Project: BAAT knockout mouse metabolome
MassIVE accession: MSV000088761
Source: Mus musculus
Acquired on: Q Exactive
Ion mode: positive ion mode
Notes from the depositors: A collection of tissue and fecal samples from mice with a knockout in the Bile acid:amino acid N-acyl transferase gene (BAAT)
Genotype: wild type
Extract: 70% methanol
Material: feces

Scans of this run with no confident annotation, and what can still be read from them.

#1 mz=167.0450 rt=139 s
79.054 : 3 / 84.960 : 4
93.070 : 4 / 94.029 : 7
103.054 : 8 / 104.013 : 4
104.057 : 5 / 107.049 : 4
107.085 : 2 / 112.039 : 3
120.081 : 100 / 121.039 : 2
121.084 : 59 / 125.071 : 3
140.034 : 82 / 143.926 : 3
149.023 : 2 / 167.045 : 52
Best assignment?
Losses from the precursor: HCN to 140.034. Ion formula probably C7H7N2O3+. Much of the strong signal is not assigned to this ion.

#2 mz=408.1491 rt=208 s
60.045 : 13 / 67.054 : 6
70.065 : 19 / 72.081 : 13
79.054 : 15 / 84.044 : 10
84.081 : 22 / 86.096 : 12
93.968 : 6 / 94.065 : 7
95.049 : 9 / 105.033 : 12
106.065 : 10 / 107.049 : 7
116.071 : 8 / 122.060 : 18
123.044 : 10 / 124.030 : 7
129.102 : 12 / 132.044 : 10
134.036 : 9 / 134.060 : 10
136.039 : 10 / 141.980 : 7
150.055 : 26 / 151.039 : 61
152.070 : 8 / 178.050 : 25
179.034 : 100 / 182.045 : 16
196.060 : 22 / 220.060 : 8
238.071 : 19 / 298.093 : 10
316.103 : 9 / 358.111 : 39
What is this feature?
Assigned ions: 196.060 C9H10NO4+, 179.034 C9H7O4+, 178.050 C9H8NO3+, 151.039 C8H7O3+, 150.055 C8H8NO2+, 84.081 C5H10N+. Ion C16H26NO11+, likely [M+H]+ of C16H25NO11; structure open.
Candidates for C16H25NO11 [M+H]+, with the chance of each: COC1(C(=O)O)CC(O)C(NC(C)=O)C(C(OC(C)=O)C(O)COC(C)=O)O1 (in silico): 7% | COC1(C(=O)O)CC(OC(C)=O)C(NC(C)=O)C(C(O)C(O)COC(C)=O)O1: 3% | something else: 90%

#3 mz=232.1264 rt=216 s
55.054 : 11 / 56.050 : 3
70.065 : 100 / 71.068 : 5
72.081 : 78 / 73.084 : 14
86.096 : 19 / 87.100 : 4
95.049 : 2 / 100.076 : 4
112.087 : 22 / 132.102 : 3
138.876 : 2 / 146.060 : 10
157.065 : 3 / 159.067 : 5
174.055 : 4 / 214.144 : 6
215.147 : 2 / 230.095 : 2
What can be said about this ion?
Fragments with one fitting formula: 72.081 C4H10N+. No confident formula. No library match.

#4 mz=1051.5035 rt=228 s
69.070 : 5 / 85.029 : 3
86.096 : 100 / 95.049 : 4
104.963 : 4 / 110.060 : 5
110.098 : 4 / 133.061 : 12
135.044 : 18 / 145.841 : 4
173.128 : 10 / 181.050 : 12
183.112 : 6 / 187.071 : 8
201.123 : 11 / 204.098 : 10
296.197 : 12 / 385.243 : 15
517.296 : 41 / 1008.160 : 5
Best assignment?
Fragments with one fitting formula: 86.096 C5H12N+, 69.070 C5H9+. Commonly read as 86.096 (leucine or isoleucine immonium), though other structures fit. No confident formula. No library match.

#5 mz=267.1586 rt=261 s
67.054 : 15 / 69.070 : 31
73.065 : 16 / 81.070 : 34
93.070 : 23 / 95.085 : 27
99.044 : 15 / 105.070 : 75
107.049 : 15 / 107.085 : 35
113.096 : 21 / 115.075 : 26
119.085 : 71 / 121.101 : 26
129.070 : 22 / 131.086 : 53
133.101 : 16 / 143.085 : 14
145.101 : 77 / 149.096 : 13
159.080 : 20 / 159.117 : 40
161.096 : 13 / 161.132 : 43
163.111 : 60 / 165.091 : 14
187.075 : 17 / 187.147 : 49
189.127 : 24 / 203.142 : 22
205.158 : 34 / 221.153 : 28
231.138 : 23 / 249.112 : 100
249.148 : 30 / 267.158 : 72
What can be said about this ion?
Losses from the precursor: H2O to 249.148, 2 H2O to 231.138, CH2O2 to 221.153, C6H10O4 to 121.101. Main product ions: 187.147 C14H19+, 163.111 C11H15O+, 145.101 C11H13+, 131.086 C10H11+, 119.085 C9H11+, 105.070 C8H9+. Ion formula C15H23O4+; adduct and structure open.

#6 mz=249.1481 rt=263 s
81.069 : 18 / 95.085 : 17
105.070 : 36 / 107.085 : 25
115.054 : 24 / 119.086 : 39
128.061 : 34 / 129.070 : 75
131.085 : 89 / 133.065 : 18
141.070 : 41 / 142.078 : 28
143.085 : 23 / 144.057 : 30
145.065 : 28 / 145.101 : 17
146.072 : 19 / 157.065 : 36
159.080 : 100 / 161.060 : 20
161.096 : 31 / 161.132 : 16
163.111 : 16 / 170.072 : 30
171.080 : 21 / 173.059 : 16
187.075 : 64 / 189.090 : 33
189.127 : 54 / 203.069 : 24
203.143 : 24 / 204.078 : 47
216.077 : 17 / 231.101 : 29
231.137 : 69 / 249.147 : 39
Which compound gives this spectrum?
Losses from the precursor: H2O to 231.137, CH2O2 to 203.143, C2H4O2 to 189.127. Ion formula C15H21O3+; adduct and structure open. This scan alone may not settle the call.

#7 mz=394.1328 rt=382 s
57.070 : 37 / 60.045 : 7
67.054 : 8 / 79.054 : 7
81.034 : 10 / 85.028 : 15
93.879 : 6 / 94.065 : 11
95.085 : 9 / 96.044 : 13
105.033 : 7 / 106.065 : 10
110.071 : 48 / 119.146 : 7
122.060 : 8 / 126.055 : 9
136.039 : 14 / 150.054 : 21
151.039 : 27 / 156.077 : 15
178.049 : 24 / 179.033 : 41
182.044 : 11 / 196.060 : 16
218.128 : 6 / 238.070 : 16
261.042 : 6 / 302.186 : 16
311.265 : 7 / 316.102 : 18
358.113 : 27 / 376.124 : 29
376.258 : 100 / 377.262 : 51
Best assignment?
Peaks explained: 376.124 C15H22NO10+, 358.113 C15H20NO9+, 179.033 C9H7O4+, 178.049 C9H8NO3+, 151.039 C8H7O3+, 57.070 C4H9+. Ion formula C15H24NO11+; adduct and structure open.

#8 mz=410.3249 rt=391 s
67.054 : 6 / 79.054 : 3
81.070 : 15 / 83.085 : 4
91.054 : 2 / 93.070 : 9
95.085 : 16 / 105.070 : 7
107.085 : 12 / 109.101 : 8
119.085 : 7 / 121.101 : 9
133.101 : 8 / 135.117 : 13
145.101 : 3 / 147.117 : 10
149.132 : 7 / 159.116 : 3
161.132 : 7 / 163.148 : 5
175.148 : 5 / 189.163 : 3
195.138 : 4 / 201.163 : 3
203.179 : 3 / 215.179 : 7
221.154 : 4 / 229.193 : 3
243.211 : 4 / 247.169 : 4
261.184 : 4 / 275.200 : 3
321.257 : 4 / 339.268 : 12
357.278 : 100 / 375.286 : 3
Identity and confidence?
Main product ions: 357.278 C24H37O2+, 135.117 C10H15+, 95.085 C7H11+, 81.070 C6H9+. Likely Deoxycholic acid, CC(CCC(=O)O)C1CCC2C3CCC4CC(O)CCC4(C)C3CC(O)C12C or a close isomer (C24H40O4, [M+NH4]+).
Candidates for C24H40O4 [M+NH4]+, with the chance of each: Deoxycholic acid, CC(CCC(=O)O)C1CCC2C3CCC4CC(O)CCC4(C)C3CC(O)C12C: 40% | Hyodeoxycholic acid, CC(CCC(=O)O)C1CCC2C3CC(O)C4CC(O)CCC4(C)C3CCC12C: 8% | ChenoDeoxyCholic acid, CC(CCC(=O)O)C1CCC2C3C(O)CC4CC(O)CCC4(C)C3CCC12C: 8% | CC(CCC(=O)O)C1CCC2C3CCC4CC(O)CCC4(C)C3C(O)CC12C: 4% | 11beta,12beta-Dihydroxy-5beta-cholan-24-oic Acid, CC(CCC(=O)O)C1CCC2C3CCC4CCCCC4(C)C3C(O)C(O)C12C: 4% | something else: 36%

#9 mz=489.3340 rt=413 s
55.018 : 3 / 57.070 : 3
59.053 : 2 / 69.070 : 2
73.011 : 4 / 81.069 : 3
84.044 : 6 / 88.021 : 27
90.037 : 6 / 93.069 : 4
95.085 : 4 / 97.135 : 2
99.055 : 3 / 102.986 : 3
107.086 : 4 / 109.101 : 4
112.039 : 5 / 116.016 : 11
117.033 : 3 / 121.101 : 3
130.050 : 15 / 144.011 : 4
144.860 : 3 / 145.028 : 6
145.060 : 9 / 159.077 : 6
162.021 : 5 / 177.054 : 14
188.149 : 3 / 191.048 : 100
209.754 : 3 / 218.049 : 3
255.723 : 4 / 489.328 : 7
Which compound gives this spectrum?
Fragments with one fitting formula: 145.060 C5H9N2O3+, 130.050 C5H8NO3+, 84.044 C4H6NO+. Tentative formulas, best first: C25H49N2O5S+, score 0.24. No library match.

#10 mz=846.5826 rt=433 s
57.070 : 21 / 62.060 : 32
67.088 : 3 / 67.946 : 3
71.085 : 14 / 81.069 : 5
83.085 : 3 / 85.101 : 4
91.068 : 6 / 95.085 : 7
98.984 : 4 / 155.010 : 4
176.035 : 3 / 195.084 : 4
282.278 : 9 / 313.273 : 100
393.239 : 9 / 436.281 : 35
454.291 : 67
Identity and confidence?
Fragments with one fitting formula: 71.085 C5H11+, 62.060 C2H8NO+, 57.070 C4H9+. No confident formula. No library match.

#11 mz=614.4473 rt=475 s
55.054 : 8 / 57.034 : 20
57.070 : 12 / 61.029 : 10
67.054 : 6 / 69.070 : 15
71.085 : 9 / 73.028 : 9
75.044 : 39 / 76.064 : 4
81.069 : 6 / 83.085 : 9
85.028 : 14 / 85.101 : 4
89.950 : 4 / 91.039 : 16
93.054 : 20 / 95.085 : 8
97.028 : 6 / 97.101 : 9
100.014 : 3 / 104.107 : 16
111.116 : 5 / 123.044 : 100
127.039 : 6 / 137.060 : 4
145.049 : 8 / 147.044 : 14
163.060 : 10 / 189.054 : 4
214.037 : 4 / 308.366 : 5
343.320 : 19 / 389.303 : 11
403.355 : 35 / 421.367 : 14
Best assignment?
Fragments with one fitting formula: 123.044 C7H7O2+, 75.044 C3H7O2+, 57.034 C3H5O+. No confident formula. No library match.

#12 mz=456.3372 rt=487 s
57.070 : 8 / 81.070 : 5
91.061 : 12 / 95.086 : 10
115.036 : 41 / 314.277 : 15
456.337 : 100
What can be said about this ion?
Ion C24H48NaO6+, likely [M+Na]+ of C24H48O6; structure open. The selected precursor is its M+1 isotope peak.

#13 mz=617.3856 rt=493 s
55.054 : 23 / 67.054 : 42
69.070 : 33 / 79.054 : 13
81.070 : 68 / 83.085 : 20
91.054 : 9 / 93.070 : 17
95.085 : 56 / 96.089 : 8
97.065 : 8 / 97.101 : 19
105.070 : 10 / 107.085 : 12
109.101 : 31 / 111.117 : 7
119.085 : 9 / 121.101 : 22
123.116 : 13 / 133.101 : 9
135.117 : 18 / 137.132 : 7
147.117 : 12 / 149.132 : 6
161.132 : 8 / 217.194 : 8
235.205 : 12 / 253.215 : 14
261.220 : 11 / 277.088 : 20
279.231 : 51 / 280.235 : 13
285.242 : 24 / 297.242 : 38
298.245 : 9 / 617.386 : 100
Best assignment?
Fragments with one fitting formula: 95.085 C7H11+, 81.070 C6H9+, 67.054 C5H7+. Tentative formulas, best first: C36H57O6S+, score 0.21. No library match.

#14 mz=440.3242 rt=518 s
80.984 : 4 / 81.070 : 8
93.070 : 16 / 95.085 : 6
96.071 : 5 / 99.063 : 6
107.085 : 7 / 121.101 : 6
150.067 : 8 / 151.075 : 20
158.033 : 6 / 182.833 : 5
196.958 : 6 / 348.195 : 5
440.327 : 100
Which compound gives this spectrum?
Fragments with one fitting formula: 107.085 C8H11+, 93.070 C7H9+, 81.070 C6H9+. No confident formula. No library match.
